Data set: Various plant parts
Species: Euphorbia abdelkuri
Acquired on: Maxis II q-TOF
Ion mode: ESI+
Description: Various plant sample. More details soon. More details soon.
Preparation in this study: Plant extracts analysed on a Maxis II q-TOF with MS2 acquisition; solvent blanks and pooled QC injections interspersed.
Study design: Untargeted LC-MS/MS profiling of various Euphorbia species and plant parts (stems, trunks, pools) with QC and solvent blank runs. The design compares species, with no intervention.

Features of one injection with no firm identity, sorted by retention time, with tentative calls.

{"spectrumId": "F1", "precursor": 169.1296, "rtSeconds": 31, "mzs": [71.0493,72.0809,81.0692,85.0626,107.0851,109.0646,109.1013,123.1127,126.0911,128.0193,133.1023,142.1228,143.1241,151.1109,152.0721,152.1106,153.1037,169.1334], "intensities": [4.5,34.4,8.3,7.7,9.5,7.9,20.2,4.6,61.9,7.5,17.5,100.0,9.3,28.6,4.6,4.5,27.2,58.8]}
By mass alone: 72.0809 C4H10N+. No formula scored well. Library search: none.

{"spectrumId": "F2", "precursor": 156.1396, "rtSeconds": 33, "mzs": [72.0801,73.0843,128.1170,140.1427,156.1385], "intensities": [100.0,4.5,4.6,31.2,17.3], "annotation": ["C4H10N+ loss of C5H8O","","","","C9H18NO+ precursor"]}
Best ion formula, uncertain: C9H18NO+. This scan alone may not settle the call.

{"spectrumId": "F3", "precursor": 169.1337, "rtSeconds": 33, "mzs": [72.0790,81.0682,107.0848,109.0995,110.0085,126.0912,142.1226,143.1260,151.0831,151.1112,153.1020,169.1317], "intensities": [19.9,6.9,4.5,5.9,6.8,59.4,100.0,6.4,5.1,7.5,31.5,39.7], "annotation": ["C4H10N+ loss of C5H7NO","C6H9+ loss of C3H8N2O","C8H11+ loss of CH6N2O","C8H13+ loss of CH4N2O","","C7H12NO+ loss of C2H5N","C8H16NO+ loss of HCN","","","","C8H13N2O+ loss of CH4","C9H17N2O+ precursor"]}
C9H17N2O+; most likely C9H16N2O as [M+H]+. No structure assigned.

{"spectrumId": "F4", "precursor": 233.1341, "rtSeconds": 37, "mzs": [91.0538,105.0703,117.0688,129.0699,141.0724,155.0838,166.0650,173.0806,178.0794,191.0827,193.0958,202.0731,203.0869,204.0922,205.0991,217.1060,218.1056,233.1318], "intensities": [13.0,9.0,11.6,1.2,1.7,7.5,1.2,8.4,1.1,7.4,1.4,1.1,1.6,2.4,7.0,22.0,5.7,100.0], "annotation": ["C7H7+","C8H9+","C9H9+","C10H9+","","C12H11+ loss of C6H6","","","","","","","C16H11+ loss of C2H6","","C16H13+ loss of C2H4","","","C18H17+ precursor"]}
Best ion formula, uncertain: C18H17+. May be an in-source fragment.

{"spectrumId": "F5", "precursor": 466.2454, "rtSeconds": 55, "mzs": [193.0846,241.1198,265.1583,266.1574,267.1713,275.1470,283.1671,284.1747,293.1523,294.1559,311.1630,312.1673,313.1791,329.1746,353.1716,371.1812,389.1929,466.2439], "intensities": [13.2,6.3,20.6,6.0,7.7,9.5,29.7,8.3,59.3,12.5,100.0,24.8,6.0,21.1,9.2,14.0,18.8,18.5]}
No formula scored well. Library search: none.

{"spectrumId": "F6", "precursor": 278.1919, "rtSeconds": 67, "mzs": [91.0533,105.0696,117.0707,155.0845,166.0841,191.0848,205.0975,218.1088,233.1325,234.1337,278.1901], "intensities": [7.3,8.4,8.7,3.9,1.7,6.1,1.4,2.1,35.2,6.1,100.0], "annotation": ["C7H7+","C8H9+","C9H9+","C12H11+","","C15H11+ loss of C5H13N","","","C18H17+ loss of C2H7N","","C20H24N+ precursor"]}
Best ion formula, uncertain: C20H24N+. This scan alone may not settle the call.

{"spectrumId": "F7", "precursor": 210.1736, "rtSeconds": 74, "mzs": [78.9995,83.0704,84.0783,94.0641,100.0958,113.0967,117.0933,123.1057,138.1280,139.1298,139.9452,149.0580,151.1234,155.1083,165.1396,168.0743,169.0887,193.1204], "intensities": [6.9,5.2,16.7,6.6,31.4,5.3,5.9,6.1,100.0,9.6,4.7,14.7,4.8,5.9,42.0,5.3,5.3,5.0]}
By mass alone: 165.1396 C10H17N2+, 138.1280 C9H16N+. No formula scored well. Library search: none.

{"spectrumId": "F8", "precursor": 391.2125, "rtSeconds": 86, "mzs": [95.0866,123.0803,133.1032,135.0797,137.0594,137.0899,145.0983,149.0237,150.0240,165.0903,167.0323,197.1316,199.1016,285.1870,313.1855,331.1926,376.2517,391.2106], "intensities": [7.8,7.3,7.4,10.4,8.2,7.5,9.7,100.0,7.4,9.6,32.5,7.2,9.5,9.6,13.6,15.5,9.8,44.7], "annotation": ["C7H11+","C8H11O+","","C9H11O+","C8H9O2+","","","C8H5O3+","","C10H13O2+","C8H7O4+","C15H17+","","C19H25O2+","","C20H27O4+ loss of C2H4O2","","C22H31O6+ precursor"]}
Best ion formula, uncertain: C22H31O6+.

{"spectrumId": "F9", "precursor": 510.2720, "rtSeconds": 88, "mzs": [187.1120,229.1582,265.1585,267.1736,283.1681,285.1832,293.1531,295.1681,311.1634,312.1659,313.1779,314.1823,331.1877,373.1981,391.2104,392.2125,433.2201,434.2234], "intensities": [14.2,15.5,8.1,12.6,7.5,14.7,17.0,11.3,59.5,20.6,28.1,7.8,9.1,13.8,35.5,14.8,100.0,28.8], "annotation": ["C13H15O+","C16H21O+","C19H21O+","C19H23O+","C19H23O2+","C19H25O2+","","","","","C20H25O3+","","C20H27O4+","C22H29O5+","C22H31O6+","","C24H33O7+ loss of C2H7NO2",""]}
Best ion formula, uncertain: C26H40NO9+. This scan alone may not settle the call.

{"spectrumId": "F10", "precursor": 313.1812, "rtSeconds": 97, "mzs": [119.0855,123.0846,137.1007,143.0857,157.0986,161.0959,169.1002,187.1144,199.1110,201.0905,225.1278,239.1411,239.1785,241.1616,255.1396,268.1759,295.1700,313.1793], "intensities": [6.0,7.8,5.9,5.8,5.5,7.9,7.7,6.3,8.2,5.5,14.8,11.5,6.8,7.7,7.6,5.8,38.2,100.0], "annotation": ["C9H11+","","","C11H11+","","C11H13O+","C13H13+","","C14H15O+","C13H13O2+","C16H17O+ loss of C4H8O2","C17H19O+ loss of C3H6O2","C18H23+ loss of C2H2O3","","C17H19O2+ loss of C3H6O","","","C20H25O3+ precursor"]}
Best ion formula, uncertain: C20H25O3+.

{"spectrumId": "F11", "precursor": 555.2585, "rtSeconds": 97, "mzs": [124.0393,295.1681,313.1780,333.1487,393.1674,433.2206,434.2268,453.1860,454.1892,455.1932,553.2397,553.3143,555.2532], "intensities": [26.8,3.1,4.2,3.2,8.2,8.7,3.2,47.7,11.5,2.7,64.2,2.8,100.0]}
Ion formula C31H39O9+; adduct and structure open. This scan alone may not settle the call.

{"spectrumId": "F12", "precursor": 278.1917, "rtSeconds": 99, "mzs": [84.0791,91.0538,105.0692,117.0689,129.0714,155.0835,178.0761,179.0844,191.0861,192.0842,205.1053,233.1317,233.1814,234.1336,278.1893], "intensities": [0.9,8.9,7.4,7.2,1.0,2.7,1.4,1.8,3.8,1.3,2.0,21.5,0.9,3.9,100.0], "annotation": ["C5H10N+","C7H7+","C8H9+","C9H9+","C10H9+","C12H11+","","C14H11+ loss of C6H13N","C15H11+ loss of C5H13N","","","C18H17+ loss of C2H7N","","","C20H24N+ precursor"]}
Best ion formula, uncertain: C20H24N+. This scan alone may not settle the call.

{"spectrumId": "F13", "precursor": 315.1237, "rtSeconds": 111, "mzs": [105.0338,136.1123,149.0593,149.0861,150.0642,164.1084,182.1178,183.1193,200.1282,256.1877], "intensities": [8.9,5.8,100.0,7.3,6.4,7.6,39.5,6.2,12.4,15.9], "annotation": ["C7H5O+ benzoyl","","C9H9O2+","","","","","","",""]}
[M+H]+ of C18H18O5, probably Diethylene glycol dibenzoate, O=C(OCCOCCOC(=O)c1ccccc1)c1ccccc1.
Structure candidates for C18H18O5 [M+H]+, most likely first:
Diethylene glycol dibenzoate, O=C(OCCOCCOC(=O)c1ccccc1)c1ccccc1, p=0.81
not listed, p=0.19

{"spectrumId": "F14", "precursor": 450.2508, "rtSeconds": 112, "mzs": [225.1267,267.1730,277.1577,295.1671,296.1696,313.1783,314.1814], "intensities": [4.1,10.6,4.8,30.2,6.0,100.0,22.8], "annotation": ["C16H17O+","C19H23O+","","","","C20H25O3+",""]}
C24H36NO7+; most likely C24H32O7 as [M+NH4]+. No structure assigned.

{"spectrumId": "F15", "precursor": 391.2133, "rtSeconds": 117, "mzs": [135.0779,149.0226,150.0279,157.1021,161.0948,163.1088,165.0564,165.0917,167.0331,173.1282,185.1312,215.1426,277.1614,285.1816,295.1729,313.1783,331.1883,391.2089], "intensities": [10.0,100.0,14.2,13.1,12.6,12.6,10.2,12.5,29.7,11.8,11.2,13.3,12.2,15.1,15.9,31.7,22.7,76.5], "annotation": ["","C8H5O3+","","C12H13+","C11H13O+","","","C10H13O2+","C8H7O4+","","C14H17+","C15H19O+","","C19H25O2+","","C20H25O3+ loss of C2H6O3","C20H27O4+ loss of C2H4O2","C22H31O6+ precursor"]}
Best ion formula, uncertain: C22H31O6+.

{"spectrumId": "F16", "precursor": 183.1507, "rtSeconds": 127, "mzs": [72.0801,73.0847,156.1383,157.1361,159.9676,183.1484], "intensities": [51.1,4.9,100.0,5.1,5.7,41.2], "annotation": ["C4H10N+","","C9H18NO+ loss of HCN","","","C10H19N2O+ precursor"]}
C10H19N2O+; most likely C10H18N2O as [M+H]+. No structure assigned. This scan alone may not settle the call.
Structure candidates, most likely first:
N-(1-cyano-2-methylpropyl)-3-methylbutanamide, CC(C)CC(=O)NC(C#N)C(C)C as [M+H]+, p=0.07
Valrocemide, CCCC(CCC)C(=O)NCC(N)=O as [M+H-H2O]+, p=0.04
N-(1-cyano-2-methylpropyl)-2,2-dimethylpropanamide, CC(C)C(C#N)NC(=O)C(C)(C)C as [M+H]+, p=0.03
not listed, p=0.86

{"spectrumId": "F17", "precursor": 548.2876, "rtSeconds": 127, "mzs": [83.0483,158.0002,223.1107,227.1058,237.1646,247.1472,265.1577,275.1421,283.1687,293.1528,294.1567,311.1634,312.1671,353.1734,354.1751,371.1843,393.2008,411.2151], "intensities": [6.8,16.8,6.8,7.5,6.5,9.2,31.8,14.2,19.8,91.9,16.8,100.0,16.9,34.6,7.0,22.9,6.8,7.1], "annotation": ["C5H7O+","","C16H15O+","C15H15O2+","C18H21+","C19H19+","C19H21O+","C20H19O+","C19H23O2+","C20H21O2+","","C20H23O3+","","C22H25O4+","","C22H27O5+","","C25H31O5+"]}
C29H42NO9+; most likely C29H38O9 as [M+NH4]+. No structure assigned. Class: Prenol lipids. This scan alone may not settle the call.

{"spectrumId": "F18", "precursor": 521.2555, "rtSeconds": 133, "mzs": [131.0488,132.0512,267.1740,285.1826,295.1682,313.1787,521.2489], "intensities": [100.0,10.4,7.2,6.2,7.6,9.1,31.0], "annotation": ["C9H7O+","","C19H23O+","C19H25O2+","","C20H25O3+","C31H37O7+ precursor"]}
Best ion formula, uncertain: C31H37O7+. This scan alone may not settle the call.

{"spectrumId": "F19", "precursor": 593.3093, "rtSeconds": 136, "mzs": [102.0920,223.1085,225.1256,247.1533,249.1625,265.1613,267.1772,283.1666,285.1835,293.1532,295.1650,311.1613,312.1636,313.1725,353.1706,354.1758,355.1750,475.2238], "intensities": [23.3,26.0,26.3,20.1,20.3,36.2,34.9,21.6,29.1,86.1,45.6,69.6,20.1,35.4,27.6,31.4,100.0,31.8], "annotation": ["C5H12NO+","C11H15N2O3+","C16H17O+","C12H23O5+","C19H21+","","C12H27O6+","","","C20H21O2+","","","","","","C14H28NO9+","C18H27O7+",""]}
Best ion formula, uncertain: C30H45N2O10+. Another ion of the same compound would help confirm this.

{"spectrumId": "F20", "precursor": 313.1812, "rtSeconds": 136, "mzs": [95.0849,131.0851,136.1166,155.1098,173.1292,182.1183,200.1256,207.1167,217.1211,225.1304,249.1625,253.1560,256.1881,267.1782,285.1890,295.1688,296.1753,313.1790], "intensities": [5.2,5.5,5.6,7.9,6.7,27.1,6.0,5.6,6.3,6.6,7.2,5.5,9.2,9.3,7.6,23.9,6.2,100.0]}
Best ion formula, uncertain: C20H25O3+.

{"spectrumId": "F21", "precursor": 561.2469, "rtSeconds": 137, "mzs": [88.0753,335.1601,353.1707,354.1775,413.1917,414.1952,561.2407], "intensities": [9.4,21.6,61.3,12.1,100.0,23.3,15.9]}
Best ion formula, uncertain: C31H38NaO8+.

{"spectrumId": "F22", "precursor": 278.1923, "rtSeconds": 138, "mzs": [91.0543,105.0700,117.0699,129.0709,149.0249,155.0897,178.0789,179.0834,191.0845,193.1042,218.1049,233.1317,234.1380,278.1898], "intensities": [4.2,5.3,11.1,1.8,3.3,2.1,1.9,2.5,5.8,1.9,2.1,38.0,5.8,100.0], "annotation": ["C7H7+","C8H9+","C9H9+","C10H9+","","","","C14H11+ loss of C6H13N","C15H11+ loss of C5H13N","","","C18H17+ loss of C2H7N","","C20H24N+ precursor"]}
Best ion formula, uncertain: C20H24N+. This scan alone may not settle the call.

{"spectrumId": "F23", "precursor": 475.2350, "rtSeconds": 146, "mzs": [225.1283,237.1271,253.1222,267.1730,277.1588,295.1688,313.1788,355.1898,357.1888,373.1977,383.2173], "intensities": [6.1,5.4,5.0,19.9,8.8,100.0,23.5,11.6,5.5,5.7,4.3], "annotation": ["C16H17O+","C17H17O+","C17H17O2+","C19H23O+","C20H21O+","","C20H25O3+","C22H27O4+","C18H29O7+","C22H29O5+","C24H31O4+ loss of C2H4O4"]}
Best ion formula, uncertain: C26H35O8+. This scan alone may not settle the call.

{"spectrumId": "F24", "precursor": 293.1554, "rtSeconds": 158, "mzs": [171.1147,181.0983,195.1138,209.0960,223.1138,232.1203,233.1318,235.1428,237.0930,242.1155,247.1464,248.1538,251.1442,265.1568,266.1689,275.1434,275.1798,293.1530], "intensities": [10.8,12.5,15.0,10.5,16.7,20.5,15.0,9.4,14.7,12.0,31.2,9.3,32.7,44.9,9.6,40.0,12.8,100.0], "annotation": ["C13H15+","","","C15H13O+ loss of C5H8O","C16H15O+ loss of C4H6O","","C18H17+ loss of C2H4O2","","C16H13O2+ loss of C4H8","","C19H19+ loss of CH2O2","","C18H19O+ loss of C2H2O","C19H21O+ loss of CO","","C20H19O+ loss of H2O","","C20H21O2+ precursor"]}
Best ion formula, uncertain: C20H21O2+. May be an in-source fragment.

{"spectrumId": "F25", "precursor": 331.1926, "rtSeconds": 163, "mzs": [133.1013,147.1152,149.0567,155.0697,173.0995,185.1321,187.1117,199.1481,203.1419,211.1472,213.1270,221.1175,227.1393,229.1585,255.1360,285.1867,313.1802,331.1914], "intensities": [28.0,41.3,33.5,37.1,30.8,26.6,35.9,29.4,32.7,39.7,23.5,66.6,26.5,100.0,28.0,23.5,66.8,78.5], "annotation": ["C10H13+","C11H15+","","C8H11O3+","","C14H17+","C13H15O+","C15H19+","C14H19O+","C16H19+","C15H17O+","C13H17O3+","","C16H21O+","C17H19O2+ loss of C3H8O2","C19H25O2+ loss of CH2O2","C20H25O3+ loss of H2O","C20H27O4+ precursor"]}
Best ion formula, uncertain: C20H27O4+.
